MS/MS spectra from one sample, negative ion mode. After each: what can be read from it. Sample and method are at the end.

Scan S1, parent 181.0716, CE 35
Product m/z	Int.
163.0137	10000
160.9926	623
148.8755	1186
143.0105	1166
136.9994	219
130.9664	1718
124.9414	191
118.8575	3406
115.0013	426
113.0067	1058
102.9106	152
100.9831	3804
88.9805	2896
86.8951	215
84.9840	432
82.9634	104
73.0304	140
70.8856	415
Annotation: Tentative composition C6H13O6-. Some main peaks are unassigned, so the spectrum may be mixed. The spectrum may be mixed. Observed at 29.5 min.

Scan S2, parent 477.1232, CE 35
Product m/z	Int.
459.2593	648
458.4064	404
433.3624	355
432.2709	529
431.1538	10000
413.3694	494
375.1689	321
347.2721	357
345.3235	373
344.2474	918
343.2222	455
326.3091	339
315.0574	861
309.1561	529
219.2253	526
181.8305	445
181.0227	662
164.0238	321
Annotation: Tentative composition C19H25O14-. This scan alone may not settle the call. Some main peaks are unassigned, so the spectrum may be mixed. The spectrum may be mixed. Observed at 29.5 min.

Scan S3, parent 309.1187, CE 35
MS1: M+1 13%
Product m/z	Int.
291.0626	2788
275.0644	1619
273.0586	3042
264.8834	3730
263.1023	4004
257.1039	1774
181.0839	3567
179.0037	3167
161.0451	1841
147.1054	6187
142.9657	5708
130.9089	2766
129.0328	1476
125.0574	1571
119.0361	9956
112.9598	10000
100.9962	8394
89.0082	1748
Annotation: Tentative composition C12H21O9-. Some main peaks are unassigned, so the spectrum may be mixed. Observed at 29.5 min.

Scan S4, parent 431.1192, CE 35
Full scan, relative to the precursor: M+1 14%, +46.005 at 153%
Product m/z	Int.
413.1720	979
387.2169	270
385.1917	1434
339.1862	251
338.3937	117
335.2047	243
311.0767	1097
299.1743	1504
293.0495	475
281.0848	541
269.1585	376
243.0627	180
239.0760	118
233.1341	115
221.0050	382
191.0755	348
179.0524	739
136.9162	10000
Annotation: Tentative composition C18H23O12-. Another ion of the same compound would help confirm this. Some main peaks are unassigned, so the spectrum may be mixed. Observed at 29.6 min.

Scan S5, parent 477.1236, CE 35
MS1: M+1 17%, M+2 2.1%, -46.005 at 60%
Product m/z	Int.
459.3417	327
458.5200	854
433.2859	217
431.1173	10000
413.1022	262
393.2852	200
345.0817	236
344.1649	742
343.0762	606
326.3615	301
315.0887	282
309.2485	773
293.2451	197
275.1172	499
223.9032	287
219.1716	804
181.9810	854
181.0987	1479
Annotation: Tentative composition C19H25O14-. This scan alone may not settle the call. Observed at 29.6 min.

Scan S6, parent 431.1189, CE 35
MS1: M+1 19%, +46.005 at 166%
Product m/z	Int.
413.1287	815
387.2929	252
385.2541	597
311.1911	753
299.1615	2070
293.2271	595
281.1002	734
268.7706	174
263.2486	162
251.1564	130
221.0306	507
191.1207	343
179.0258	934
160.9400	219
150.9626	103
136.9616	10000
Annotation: Tentative composition C18H23O12-. Another ion of the same compound would help confirm this. Some main peaks are unassigned, so the spectrum may be mixed. Observed at 29.6 min.

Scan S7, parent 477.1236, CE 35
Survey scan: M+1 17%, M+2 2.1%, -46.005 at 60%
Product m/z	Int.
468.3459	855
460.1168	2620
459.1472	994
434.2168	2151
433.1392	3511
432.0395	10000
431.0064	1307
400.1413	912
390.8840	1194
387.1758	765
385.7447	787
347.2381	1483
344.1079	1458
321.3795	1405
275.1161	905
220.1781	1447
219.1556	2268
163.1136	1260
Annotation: Tentative composition C19H25O14-. This scan alone may not settle the call. Some main peaks are unassigned, so the spectrum may be mixed. Observed at 29.6 min.

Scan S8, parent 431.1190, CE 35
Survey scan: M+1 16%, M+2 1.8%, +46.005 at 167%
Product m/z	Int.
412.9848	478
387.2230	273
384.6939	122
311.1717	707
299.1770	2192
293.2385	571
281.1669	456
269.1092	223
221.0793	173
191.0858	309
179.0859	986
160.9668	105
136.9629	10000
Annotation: Tentative composition C18H23O12-. Another ion of the same compound would help confirm this. Some main peaks are unassigned, so the spectrum may be mixed. Observed at 29.6 min.

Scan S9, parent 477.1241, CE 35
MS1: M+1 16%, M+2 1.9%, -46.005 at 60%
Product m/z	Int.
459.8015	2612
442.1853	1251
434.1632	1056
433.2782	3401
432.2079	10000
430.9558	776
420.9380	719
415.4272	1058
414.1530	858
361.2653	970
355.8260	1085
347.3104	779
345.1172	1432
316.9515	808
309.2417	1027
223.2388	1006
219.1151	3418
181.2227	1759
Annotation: Tentative composition C19H25O14-. This scan alone may not settle the call. Some main peaks are unassigned, so the spectrum may be mixed. Observed at 29.6 min.

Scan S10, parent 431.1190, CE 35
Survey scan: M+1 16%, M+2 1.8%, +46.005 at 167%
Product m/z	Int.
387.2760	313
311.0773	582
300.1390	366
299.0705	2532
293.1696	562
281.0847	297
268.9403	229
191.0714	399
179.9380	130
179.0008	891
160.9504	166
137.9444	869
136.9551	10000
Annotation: Tentative composition C18H23O12-. Another ion of the same compound would help confirm this. Some main peaks are unassigned, so the spectrum may be mixed. Observed at 29.7 min.

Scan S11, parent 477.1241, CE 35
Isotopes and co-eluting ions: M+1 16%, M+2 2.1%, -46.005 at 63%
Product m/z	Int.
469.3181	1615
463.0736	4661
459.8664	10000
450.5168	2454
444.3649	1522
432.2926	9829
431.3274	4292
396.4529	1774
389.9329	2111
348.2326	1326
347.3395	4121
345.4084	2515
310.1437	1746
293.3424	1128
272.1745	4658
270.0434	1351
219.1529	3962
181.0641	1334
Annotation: Tentative composition C19H25O14-. This scan alone may not settle the call. Some main peaks are unassigned, so the spectrum may be mixed. Observed at 29.7 min.

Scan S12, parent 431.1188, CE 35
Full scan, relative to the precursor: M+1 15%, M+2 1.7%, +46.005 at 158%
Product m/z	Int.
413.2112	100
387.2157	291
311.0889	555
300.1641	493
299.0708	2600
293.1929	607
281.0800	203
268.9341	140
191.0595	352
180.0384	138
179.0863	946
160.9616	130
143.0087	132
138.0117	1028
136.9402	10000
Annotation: Tentative composition C18H23O12-. Another ion of the same compound would help confirm this. Some main peaks are unassigned, so the spectrum may be mixed. Observed at 29.7 min.

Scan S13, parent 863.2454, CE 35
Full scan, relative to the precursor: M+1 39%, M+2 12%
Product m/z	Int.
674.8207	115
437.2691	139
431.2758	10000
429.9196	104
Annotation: Tentative composition C36H47O24-. Observed at 29.7 min.

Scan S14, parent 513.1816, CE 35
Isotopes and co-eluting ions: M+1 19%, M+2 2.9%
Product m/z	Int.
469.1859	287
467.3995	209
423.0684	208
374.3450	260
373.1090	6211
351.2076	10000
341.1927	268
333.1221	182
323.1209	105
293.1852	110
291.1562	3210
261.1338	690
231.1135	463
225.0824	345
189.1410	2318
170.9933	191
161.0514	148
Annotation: Formula candidates: C28H28F3N2O2S-, score 0.55. The first would be C28H29F3N2O2S as [M-H]-. Assuming C28H28F3N2O2S-: fragments: 373.1090 C21H19F2O2S-, 351.2076 C22H27N2O2-, 261.1338 C13H22FO2S-, 231.1135 C13H15N2O2-, 189.1410 C9H18FN2O-. Observed at 29.7 min.

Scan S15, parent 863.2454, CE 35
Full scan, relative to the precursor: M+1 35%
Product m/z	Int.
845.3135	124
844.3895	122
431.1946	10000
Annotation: Tentative composition C36H47O24-. This scan alone may not settle the call. Observed at 29.8 min.

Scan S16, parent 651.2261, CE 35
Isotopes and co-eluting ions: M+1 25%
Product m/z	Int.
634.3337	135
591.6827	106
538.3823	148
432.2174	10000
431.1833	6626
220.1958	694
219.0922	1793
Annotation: Formula candidates: C25H40N4O14P-, score 0.26; C35H41O8P2-, score 0.09. Observed at 29.8 min.

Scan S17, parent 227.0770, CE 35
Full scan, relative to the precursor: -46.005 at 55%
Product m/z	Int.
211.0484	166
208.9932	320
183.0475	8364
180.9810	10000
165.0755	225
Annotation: Tentative composition C7H15O8-. Some main peaks are unassigned, so the spectrum may be mixed. Observed at 29.9 min.

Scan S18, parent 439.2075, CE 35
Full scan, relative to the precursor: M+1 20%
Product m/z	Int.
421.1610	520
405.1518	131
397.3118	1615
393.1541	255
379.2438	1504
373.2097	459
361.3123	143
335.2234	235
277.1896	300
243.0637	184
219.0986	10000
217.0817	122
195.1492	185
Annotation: The ion at 219.0986 would be the monomer if this is a proton-bound dimer. Formula candidates: C21H31N2O8-, score 0.23. Observed at 30.0 min.

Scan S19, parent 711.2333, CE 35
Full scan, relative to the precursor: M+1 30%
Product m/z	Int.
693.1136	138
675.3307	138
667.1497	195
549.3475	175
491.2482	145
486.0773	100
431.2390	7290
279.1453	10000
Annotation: Formula candidates: C42H35N2O9-, score 0.18. Observed at 30.1 min.

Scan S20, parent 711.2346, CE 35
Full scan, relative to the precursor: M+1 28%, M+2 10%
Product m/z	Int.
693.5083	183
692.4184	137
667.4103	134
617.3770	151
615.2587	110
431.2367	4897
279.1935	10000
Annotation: Formula candidates: C23H44N4O19P-, score 0.54. Assuming C23H44N4O19P-: main product ions: 431.2367 C15H35N4O10-, 279.1935 C12H27N2O5-. Observed at 30.1 min.

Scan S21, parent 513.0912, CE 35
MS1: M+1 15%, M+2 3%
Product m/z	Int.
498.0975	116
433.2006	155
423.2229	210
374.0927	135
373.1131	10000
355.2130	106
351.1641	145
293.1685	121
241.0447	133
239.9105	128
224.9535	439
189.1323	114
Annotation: No annotation. Observed at 30.2 min.

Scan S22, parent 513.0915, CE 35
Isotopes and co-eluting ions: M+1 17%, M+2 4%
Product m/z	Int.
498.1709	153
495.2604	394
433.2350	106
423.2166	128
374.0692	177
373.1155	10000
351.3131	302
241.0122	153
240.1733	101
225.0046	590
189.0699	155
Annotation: Formula candidates: C18H25O15S-, score 0.17. Observed at 30.3 min.

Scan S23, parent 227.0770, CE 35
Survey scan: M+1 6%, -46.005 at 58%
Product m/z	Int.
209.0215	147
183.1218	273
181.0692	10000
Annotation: Tentative composition C7H15O8-. Observed at 30.3 min.

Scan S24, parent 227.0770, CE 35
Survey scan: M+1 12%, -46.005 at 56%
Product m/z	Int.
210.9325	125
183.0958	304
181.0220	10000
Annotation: Tentative composition C7H15O8-. This scan alone may not settle the call. Some main peaks are unassigned, so the spectrum may be mixed. Observed at 30.3 min.

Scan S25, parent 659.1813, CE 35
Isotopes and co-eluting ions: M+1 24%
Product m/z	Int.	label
640.4114	102
615.0146	134
613.2026	158
497.2383	2019
341.2710	238
335.2530	401
329.0664	10000	C17H13O7-
Annotation: Tentative composition C28H35O18-. Observed at 30.5 min.

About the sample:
Listed for the study as a whole: Petroselinum crispum, blank sample
MS platform: LTQ-FT (Thermo Fisher Scientific)
Sample metadata: tissue: root; cultivar: Paramount; treatment: cultivation shelf grown, 15N labeled; organism: Petroselinum crispum
Dataset: LC-MS analysis of parsley
